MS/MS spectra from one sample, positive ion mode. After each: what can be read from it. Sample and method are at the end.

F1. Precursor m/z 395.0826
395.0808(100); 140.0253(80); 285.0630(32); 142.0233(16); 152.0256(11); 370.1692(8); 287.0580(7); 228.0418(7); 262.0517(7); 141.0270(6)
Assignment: Ion C18H20ClN2O4S+, likely [M+H]+ of C18H19ClN2O4S; structure open. Eluted at 184 s.
Peak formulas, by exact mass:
  140.0253: C7H7ClN+
  152.0256: C8H7ClN+
  228.0418: C10H11ClNO3+
  262.0517: C13H12NO3S+
  285.0630: C12H14ClN2O4+
  287.0580: C15H12ClN2O2+
  395.0808: precursor
Possible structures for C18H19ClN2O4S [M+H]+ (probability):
  O=C(O)C(CO)NC(=O)C(c1ccccc1Cl)N1CCc2sccc2C1 (in silico), p=20%
  something else, p=80%

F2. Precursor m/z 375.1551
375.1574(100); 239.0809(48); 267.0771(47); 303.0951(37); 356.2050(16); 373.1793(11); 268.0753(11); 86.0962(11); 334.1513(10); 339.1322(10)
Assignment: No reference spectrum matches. Formula: undetermined. Neutral losses: 2 H2O to 339.1322. Fragments with one fitting formula: 86.0962 C5H12N+. Possible markers: 86.0962 (leucine or isoleucine immonium). Eluted at 123 s.

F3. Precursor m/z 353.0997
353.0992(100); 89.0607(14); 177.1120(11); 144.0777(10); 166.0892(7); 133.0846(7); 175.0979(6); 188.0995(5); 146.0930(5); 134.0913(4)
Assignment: Ion formula probably C18H18NaO6+. Another ion of the same compound would help confirm this. Eluted at 187 s.

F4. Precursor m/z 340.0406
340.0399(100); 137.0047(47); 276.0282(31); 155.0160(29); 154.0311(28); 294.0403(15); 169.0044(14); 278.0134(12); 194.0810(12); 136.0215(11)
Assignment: Ion formula probably C15H15ClNO4S+. Eluted at 174 s.

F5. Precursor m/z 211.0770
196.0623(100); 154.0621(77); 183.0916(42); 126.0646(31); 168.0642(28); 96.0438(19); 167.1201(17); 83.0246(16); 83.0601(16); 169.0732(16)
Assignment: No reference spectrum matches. Formula: undetermined. Eluted at 116 s.

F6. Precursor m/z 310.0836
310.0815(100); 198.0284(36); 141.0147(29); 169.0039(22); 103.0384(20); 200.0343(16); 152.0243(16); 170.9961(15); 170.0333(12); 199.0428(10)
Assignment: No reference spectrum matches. Formula: undetermined. Fragments with one fitting formula: 103.0384 C4H7O3+. Eluted at 133 s.

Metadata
Sample origin: Homo sapiens
Mass spectrometer: maXis
Preparation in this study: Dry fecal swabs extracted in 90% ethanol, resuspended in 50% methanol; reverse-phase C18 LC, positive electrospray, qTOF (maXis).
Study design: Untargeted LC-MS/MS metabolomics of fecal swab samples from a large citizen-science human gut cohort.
This injection: material: feces; extract: 90% ethanol, resuspended in 50% methanol; clinical group: unhealthy (not otherwise specified)
Data set: AmericanGut3K dataset
